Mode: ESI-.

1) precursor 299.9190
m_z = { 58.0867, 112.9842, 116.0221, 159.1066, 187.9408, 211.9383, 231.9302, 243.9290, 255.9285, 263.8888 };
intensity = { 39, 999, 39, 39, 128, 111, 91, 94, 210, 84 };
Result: Likely inorganic or metal-containing ion. The spectrum may be mixed. Eluted at 32.7 min. CE 21.5.

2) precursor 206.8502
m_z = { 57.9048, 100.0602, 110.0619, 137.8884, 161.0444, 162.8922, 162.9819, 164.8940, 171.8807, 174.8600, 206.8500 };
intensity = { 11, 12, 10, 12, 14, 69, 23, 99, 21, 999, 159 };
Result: Likely inorganic or metal-containing ion. Eluted at 32.7 min. CE 21.5.

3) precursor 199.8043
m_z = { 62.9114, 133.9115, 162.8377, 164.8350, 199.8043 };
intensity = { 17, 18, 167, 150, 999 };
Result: Likely inorganic or metal-containing ion. This scan alone may not settle the call. Eluted at 32.7 min. CE 21.5.

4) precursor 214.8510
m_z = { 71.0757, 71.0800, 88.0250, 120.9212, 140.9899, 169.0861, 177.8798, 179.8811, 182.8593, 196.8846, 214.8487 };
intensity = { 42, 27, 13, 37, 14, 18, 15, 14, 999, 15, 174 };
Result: Likely inorganic or metal-containing ion. This scan alone may not settle the call. The spectrum may be mixed. Eluted at 32.7 min. CE 21.5.

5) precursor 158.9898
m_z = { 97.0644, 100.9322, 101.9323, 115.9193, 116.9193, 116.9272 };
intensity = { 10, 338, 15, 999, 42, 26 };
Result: Likely inorganic or metal-containing ion. The spectrum may be mixed. Eluted at 32.7 min. CE 21.5.

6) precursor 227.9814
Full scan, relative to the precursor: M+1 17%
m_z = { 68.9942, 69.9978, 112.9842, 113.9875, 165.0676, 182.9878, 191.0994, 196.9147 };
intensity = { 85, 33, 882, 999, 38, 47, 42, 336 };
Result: Likely inorganic or metal-containing ion. Eluted at 32.7 min. CE 21.5.

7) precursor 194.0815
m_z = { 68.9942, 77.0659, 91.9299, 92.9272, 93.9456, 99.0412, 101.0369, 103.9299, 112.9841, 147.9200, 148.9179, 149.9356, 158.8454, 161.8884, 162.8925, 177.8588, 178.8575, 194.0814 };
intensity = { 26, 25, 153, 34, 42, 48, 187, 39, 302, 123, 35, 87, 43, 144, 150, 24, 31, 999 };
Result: Likely inorganic or metal-containing ion. This scan alone may not settle the call. The spectrum may be mixed. Eluted at 32.7 min. CE 21.5.

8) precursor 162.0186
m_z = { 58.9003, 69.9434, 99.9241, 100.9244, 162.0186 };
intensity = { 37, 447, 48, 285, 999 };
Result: Likely inorganic or metal-containing ion. The spectrum may be mixed. Eluted at 32.7 min. CE 21.5.

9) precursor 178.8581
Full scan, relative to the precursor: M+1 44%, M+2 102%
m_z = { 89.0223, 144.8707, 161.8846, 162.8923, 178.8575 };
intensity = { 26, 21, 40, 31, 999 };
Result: Likely inorganic or metal-containing ion. Eluted at 32.7 min. CE 21.5.

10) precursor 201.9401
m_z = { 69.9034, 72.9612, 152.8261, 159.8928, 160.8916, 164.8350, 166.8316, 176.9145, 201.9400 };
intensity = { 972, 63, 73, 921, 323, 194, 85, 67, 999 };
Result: Likely inorganic or metal-containing ion. Eluted at 32.8 min. CE 21.5.

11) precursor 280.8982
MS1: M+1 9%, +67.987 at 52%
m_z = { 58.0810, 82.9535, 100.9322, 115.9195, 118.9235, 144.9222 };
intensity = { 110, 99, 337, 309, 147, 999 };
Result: Likely inorganic or metal-containing ion. Eluted at 32.8 min. CE 21.5.

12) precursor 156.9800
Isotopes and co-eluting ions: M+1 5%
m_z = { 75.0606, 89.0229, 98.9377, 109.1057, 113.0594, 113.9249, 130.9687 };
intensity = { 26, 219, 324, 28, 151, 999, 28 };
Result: Likely inorganic or metal-containing ion. Eluted at 32.8 min. CE 21.5.

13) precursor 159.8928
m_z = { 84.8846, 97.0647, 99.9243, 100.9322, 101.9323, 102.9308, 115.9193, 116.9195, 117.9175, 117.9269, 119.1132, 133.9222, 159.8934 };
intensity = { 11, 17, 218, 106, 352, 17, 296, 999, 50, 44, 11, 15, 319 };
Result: Likely inorganic or metal-containing ion. The spectrum may be mixed. Eluted at 32.8 min. CE 21.5.

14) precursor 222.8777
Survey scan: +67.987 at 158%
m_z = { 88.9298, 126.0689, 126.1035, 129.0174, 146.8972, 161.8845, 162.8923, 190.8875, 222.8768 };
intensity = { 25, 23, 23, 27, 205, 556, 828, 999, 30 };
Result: Likely inorganic or metal-containing ion. Eluted at 32.8 min. CE 21.5.

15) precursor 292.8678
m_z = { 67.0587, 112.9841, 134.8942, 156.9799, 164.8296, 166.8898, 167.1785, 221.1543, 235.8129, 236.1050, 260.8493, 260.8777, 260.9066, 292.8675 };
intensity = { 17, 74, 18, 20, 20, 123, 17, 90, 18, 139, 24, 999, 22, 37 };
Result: Likely inorganic or metal-containing ion. Eluted at 32.8 min. CE 21.5.

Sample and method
Source: Solanum lycopersicum
MS platform: Thermo Q Exactive Plus Orbitrap
Study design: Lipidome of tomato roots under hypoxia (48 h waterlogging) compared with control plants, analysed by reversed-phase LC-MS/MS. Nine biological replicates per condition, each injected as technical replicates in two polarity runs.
This injection: extract: isopropanol/chloroform/methanol lipid extraction; strain: Moneymaker; method: C30 reversed phase, negative mode; treatment: hypoxia (48 h waterlogging); material: roots
Data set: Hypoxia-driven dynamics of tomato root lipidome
